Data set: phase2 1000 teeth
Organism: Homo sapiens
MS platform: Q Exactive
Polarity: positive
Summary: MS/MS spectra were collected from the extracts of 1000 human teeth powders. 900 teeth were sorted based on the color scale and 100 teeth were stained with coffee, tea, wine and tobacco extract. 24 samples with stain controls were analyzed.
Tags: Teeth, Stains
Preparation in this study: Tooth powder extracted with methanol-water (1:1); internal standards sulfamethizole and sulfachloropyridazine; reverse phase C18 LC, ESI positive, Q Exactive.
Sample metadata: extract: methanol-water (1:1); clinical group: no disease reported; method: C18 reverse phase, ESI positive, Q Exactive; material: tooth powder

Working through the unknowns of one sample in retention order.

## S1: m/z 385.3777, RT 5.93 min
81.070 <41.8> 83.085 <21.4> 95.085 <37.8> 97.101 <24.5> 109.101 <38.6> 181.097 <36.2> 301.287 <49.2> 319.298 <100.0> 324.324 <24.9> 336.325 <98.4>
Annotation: Low-mass fragments fit 109.101 C8H13+, 97.101 C7H13+, 95.085 C7H11+, 83.085 C6H11+, 81.070 C6H9+. Ranked ion formulas (unconfirmed): C23H49N2O2+ (77% of fragment height).

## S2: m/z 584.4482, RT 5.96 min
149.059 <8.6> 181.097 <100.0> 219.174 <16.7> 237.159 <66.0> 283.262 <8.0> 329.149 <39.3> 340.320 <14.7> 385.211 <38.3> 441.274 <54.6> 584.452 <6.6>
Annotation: Best ion formula, uncertain: C33H62NO7+. This scan alone may not settle the call.

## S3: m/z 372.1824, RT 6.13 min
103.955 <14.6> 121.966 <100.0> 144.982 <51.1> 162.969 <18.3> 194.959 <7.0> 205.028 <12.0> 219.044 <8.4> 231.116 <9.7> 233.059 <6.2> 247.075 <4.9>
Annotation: Ranked ion formulas (unconfirmed): C18H30NO5S+ (46% of fragment height).

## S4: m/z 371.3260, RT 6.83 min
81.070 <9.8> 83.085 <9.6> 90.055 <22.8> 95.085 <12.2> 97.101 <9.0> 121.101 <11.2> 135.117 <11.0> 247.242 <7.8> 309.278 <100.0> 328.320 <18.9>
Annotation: Best ion formula, uncertain: C21H43N2O3+.
Fragment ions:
- 328.320 C20H42NO2+ (HNCO lost)
- 309.278 C20H37O2+ (CH6N2O lost)
- 247.242 C18H31+ (C3H12N2O3 lost)
- 135.117 C10H15+
- 121.101 C9H13+
- 97.101 C7H13+
- 95.085 C7H11+
- 90.055 C3H8NO2+
- 83.085 C6H11+
- 81.070 C6H9+

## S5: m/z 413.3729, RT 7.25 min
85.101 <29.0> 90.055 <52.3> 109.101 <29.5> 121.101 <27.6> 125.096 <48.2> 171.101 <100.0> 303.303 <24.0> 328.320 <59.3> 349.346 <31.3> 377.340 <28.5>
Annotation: Best ion formula, uncertain: C24H49N2O3+. This ion alone may not settle the call.
Fragment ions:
- 328.320 C20H42NO2+ (C4H7NO lost)
- 303.303 C22H39+ (C2H10N2O3 lost)
- 171.101 C9H15O3+
- 125.096 C8H13O+
- 121.101 C9H13+
- 109.101 C8H13+
- 90.055 C3H8NO2+
- 85.101 C6H13+

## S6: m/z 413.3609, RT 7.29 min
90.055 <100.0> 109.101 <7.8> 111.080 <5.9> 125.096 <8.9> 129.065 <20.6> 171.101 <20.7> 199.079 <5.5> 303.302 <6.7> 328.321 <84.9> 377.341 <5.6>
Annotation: Best ion formula, uncertain: C25H49O4+. This scan alone may not settle the call. Much of the strong signal is not assigned to this ion.
